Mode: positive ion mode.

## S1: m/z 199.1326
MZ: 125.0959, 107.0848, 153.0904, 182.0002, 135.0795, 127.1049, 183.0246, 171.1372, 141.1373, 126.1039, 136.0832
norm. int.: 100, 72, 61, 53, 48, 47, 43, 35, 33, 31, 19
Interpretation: Tentative composition C11H19O3+. Elutes at 4.4 min.
Assigned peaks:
171.1372 C10H19O2+ (CO lost)
153.0904 C9H13O2+ (C2H6O lost)
135.0795 C9H11O+ (C2H8O2 lost)
125.0959 C8H13O+ (C3H6O2 lost)
107.0848 C8H11+ (C3H8O3 lost)

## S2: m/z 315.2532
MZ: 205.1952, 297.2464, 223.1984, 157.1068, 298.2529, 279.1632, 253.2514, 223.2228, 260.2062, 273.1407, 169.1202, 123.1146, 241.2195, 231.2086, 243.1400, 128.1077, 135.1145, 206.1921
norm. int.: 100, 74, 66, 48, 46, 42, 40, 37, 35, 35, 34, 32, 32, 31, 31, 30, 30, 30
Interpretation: A weak lead: MG 15:1, C18H34O4, [M+H]+. Much of the strong signal is not assigned to this ion. Elutes at 6.5 min.

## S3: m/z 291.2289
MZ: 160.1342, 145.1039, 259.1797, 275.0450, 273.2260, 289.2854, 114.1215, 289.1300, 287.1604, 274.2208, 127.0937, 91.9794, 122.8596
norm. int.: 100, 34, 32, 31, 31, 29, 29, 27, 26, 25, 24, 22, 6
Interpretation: Tentative composition C17H32NaO2+. Another ion of the same compound would help confirm this. Much of the strong signal is not assigned to this ion. Elutes at 7.7 min.

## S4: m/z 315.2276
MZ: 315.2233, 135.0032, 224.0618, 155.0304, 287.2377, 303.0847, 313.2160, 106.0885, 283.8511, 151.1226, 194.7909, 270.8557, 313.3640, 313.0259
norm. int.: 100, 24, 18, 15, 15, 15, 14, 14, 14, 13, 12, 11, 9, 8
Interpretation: Tentative composition C14H32N2NaO4+. Another ion of the same compound would help confirm this. Elutes at 8.9 min.

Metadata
Organism: Homo sapiens
Instrument: maXis
Preparation in this study: Moist swabs (50% ethanol), extracted in ethanol-water (1:1); reverse-phase C18 LC, ESI positive, Bruker maXis Impact MS/MS.
This injection: material: skin swab; clinical group: healthy; extract: ethanol-water (1:1); method: electrospray ionization (positive), C18 reverse phase, maXis Impact
Project: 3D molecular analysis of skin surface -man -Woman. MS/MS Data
